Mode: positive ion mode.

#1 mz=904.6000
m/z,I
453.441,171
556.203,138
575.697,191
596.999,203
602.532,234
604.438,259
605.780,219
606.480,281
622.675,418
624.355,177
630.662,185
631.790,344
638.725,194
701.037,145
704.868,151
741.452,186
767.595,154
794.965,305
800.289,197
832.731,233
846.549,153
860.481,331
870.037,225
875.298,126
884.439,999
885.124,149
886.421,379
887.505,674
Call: Best ion formula, uncertain: C47H87NO13P+. Much of the strong signal is not assigned to this ion. Observed at 35.0 min.

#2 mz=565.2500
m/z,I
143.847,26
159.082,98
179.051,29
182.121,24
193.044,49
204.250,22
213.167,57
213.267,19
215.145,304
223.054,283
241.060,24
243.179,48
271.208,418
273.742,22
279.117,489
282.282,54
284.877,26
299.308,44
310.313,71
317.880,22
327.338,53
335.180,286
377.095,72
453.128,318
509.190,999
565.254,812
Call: Best ion formula, uncertain: C29H43O7P2+. Observed at 36.3 min.
Peaks: 565.254 C29H43O7P2+ precursor | 509.190 C25H35O7P2+ loss of C4H8 | 453.128 C21H27O7P2+ | 377.095 C15H23O7P2+ | 271.208 C19H27O+ | 243.179 C17H23O+ | 223.054 C11H12O3P+ | 215.145 C15H19O+ | 213.167 C16H21+ | 159.082 C11H11O+

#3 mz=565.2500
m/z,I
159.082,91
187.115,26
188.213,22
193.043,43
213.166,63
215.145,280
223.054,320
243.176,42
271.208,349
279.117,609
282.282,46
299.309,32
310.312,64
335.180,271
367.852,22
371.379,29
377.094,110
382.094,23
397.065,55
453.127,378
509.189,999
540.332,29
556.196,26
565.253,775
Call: Best ion formula, uncertain: C29H43O7P2+. Observed at 38.4 min.
Peaks: 565.253 C29H43O7P2+ precursor | 509.189 C25H35O7P2+ loss of C4H8 | 453.127 C21H27O7P2+ | 397.065 C17H19O7P2+ | 377.094 C15H23O7P2+ | 271.208 C19H27O+ | 243.176 C17H23O+ | 215.145 C15H19O+ | 213.166 C16H21+ | 159.082 C11H11O+

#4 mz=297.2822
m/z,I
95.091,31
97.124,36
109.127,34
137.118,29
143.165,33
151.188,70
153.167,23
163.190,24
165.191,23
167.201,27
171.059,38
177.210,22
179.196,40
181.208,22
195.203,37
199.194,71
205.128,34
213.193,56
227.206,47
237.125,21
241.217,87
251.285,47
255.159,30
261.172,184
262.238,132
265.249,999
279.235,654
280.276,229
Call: The ion is C19H37O2+. A better scan would help confirm this. Much of the strong signal is not assigned to this ion. Observed at 35.5 min.

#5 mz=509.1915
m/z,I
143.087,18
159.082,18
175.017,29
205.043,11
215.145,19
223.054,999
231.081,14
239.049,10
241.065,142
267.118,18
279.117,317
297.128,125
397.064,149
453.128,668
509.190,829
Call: Reads as metal adduct ion. Observed at 38.0 min.

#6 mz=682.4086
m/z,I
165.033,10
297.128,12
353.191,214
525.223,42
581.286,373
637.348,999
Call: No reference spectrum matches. Candidate ion formulas, none certain: C32H60NO14+, score 0.20. Precursor loses C2H7N to 637.348. Observed at 38.2 min.

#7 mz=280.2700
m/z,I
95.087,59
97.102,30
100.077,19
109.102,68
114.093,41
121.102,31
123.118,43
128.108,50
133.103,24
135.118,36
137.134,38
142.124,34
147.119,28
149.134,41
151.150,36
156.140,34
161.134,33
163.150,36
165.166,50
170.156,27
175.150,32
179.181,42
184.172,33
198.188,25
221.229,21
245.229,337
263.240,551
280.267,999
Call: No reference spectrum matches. No formula scored well. Observed at 34.6 min.

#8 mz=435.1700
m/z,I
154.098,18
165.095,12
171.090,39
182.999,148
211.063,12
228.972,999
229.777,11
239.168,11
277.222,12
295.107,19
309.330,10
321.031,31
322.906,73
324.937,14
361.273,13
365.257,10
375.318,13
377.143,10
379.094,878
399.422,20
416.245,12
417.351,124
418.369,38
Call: Best ion formula, uncertain: C19H33O7P2+. A better scan would help confirm this. Much of the strong signal is not assigned to this ion. Observed at 34.0 min.

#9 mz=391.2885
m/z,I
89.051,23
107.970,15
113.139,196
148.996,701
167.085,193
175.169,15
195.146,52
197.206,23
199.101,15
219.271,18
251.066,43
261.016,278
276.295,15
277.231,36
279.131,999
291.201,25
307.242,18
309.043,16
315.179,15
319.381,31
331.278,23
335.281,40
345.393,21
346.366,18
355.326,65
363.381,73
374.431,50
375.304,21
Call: The ion is C24H39O4+. A better scan would help confirm this. Much of the strong signal is not assigned to this ion. Observed at 38.6 min.

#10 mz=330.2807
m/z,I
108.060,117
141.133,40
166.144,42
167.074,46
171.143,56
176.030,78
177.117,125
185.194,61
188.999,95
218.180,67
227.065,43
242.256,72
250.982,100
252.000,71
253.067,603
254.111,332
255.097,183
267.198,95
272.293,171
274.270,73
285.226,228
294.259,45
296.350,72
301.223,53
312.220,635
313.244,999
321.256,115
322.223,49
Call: Best ion formula, uncertain: C20H37NNaO+. This ion alone may not settle the call. Much of the strong signal is not assigned to this ion. Observed at 34.1 min.

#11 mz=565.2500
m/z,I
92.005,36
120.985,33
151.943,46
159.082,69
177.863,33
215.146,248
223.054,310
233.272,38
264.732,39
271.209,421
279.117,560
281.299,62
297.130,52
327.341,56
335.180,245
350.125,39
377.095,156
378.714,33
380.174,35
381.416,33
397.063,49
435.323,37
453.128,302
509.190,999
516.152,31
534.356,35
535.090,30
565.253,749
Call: Best ion formula, uncertain: C29H43O7P2+. Observed at 34.3 min.
Peaks: 565.253 C29H43O7P2+ precursor | 509.190 C25H35O7P2+ loss of C4H8 | 453.128 C21H27O7P2+ | 397.063 C17H19O7P2+ | 377.095 C15H23O7P2+ | 271.209 C19H27O+ | 215.146 C15H19O+ | 159.082 C11H11O+

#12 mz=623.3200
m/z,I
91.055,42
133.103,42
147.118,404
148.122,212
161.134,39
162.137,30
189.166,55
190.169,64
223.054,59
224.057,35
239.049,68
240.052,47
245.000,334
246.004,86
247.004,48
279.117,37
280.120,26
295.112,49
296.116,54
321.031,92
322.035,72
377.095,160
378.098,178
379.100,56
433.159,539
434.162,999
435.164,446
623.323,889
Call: Best ion formula, uncertain: C33H51O7P2+. The selected precursor is its M+2 isotope peak. Observed at 37.4 min.

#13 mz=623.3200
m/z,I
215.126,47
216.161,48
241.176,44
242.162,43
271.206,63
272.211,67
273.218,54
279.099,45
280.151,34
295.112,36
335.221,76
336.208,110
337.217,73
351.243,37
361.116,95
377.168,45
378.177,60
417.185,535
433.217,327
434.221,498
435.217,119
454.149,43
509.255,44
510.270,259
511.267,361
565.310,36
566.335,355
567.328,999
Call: Best ion formula, uncertain: C33H51O7P2+. The selected precursor is its M+2 isotope peak. Observed at 35.3 min.

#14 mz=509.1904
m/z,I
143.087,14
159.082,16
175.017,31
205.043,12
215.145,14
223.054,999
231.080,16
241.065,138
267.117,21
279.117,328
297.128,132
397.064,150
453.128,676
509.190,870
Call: Reads as metal adduct ion. Observed at 35.6 min.

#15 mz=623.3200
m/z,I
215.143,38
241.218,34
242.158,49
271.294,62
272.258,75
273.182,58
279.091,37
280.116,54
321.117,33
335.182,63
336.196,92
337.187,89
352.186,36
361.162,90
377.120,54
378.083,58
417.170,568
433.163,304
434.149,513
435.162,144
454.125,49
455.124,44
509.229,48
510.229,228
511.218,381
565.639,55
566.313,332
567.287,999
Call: Best ion formula, uncertain: C33H51O7P2+. The selected precursor is its M+2 isotope peak. Observed at 36.4 min.

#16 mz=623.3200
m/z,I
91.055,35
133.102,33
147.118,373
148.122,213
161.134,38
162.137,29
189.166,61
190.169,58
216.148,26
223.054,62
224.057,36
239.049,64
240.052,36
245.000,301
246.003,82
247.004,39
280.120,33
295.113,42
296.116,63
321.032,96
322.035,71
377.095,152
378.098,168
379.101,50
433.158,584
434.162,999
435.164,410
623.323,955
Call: Best ion formula, uncertain: C33H51O7P2+. The selected precursor is its M+2 isotope peak. Observed at 38.4 min.

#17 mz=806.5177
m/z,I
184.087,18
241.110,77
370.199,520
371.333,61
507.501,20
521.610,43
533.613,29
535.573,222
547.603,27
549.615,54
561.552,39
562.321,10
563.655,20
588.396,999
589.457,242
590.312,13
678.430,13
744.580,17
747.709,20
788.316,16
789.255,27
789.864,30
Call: Likely formula C48H69N3O6 ([M+Na]+, ion C48H69N3NaO6+). A better scan would help confirm this. Observed at 35.1 min.
Candidates for C48H69N3O6 [M+Na]+, with the chance of each: Irganox 3114, CC(C)(C)c1cc(Cn2c(=O)n(Cc3cc(C(C)(C)C)c(O)c(C(C)(C)C)c3)c(=O)n(Cc3cc(C(C)(C)C)c(O)c(C(C)(C)C)c3)c2=O)cc(C(C)(C)C)c1O 30% | something else 70%

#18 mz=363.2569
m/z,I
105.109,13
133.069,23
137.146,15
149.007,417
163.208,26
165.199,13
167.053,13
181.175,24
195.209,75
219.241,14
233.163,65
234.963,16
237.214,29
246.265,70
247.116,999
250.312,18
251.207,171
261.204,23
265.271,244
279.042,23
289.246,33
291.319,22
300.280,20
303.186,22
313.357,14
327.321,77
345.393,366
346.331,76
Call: The ion is C22H35O4+. A better scan would help confirm this. Much of the strong signal is not assigned to this ion. Observed at 35.1 min.

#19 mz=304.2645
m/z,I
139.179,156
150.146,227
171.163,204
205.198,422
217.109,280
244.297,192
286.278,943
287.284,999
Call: The ion is C18H35NNaO+. This ion alone may not settle the call. Observed at 34.1 min.

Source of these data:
Organism: Mus musculus
Mass spectrometer: LTQ Orbitrap Velos
Preparation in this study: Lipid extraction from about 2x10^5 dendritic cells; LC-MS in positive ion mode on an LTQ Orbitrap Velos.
Time: 8 h
Material: dendritic cells
Treatment: mock inoculum
Method: lipidomics, positive mode, LTQ Orbitrap Velos
Dataset: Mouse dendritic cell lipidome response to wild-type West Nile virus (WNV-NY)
Keywords: omics, proteomics, West Nile virus
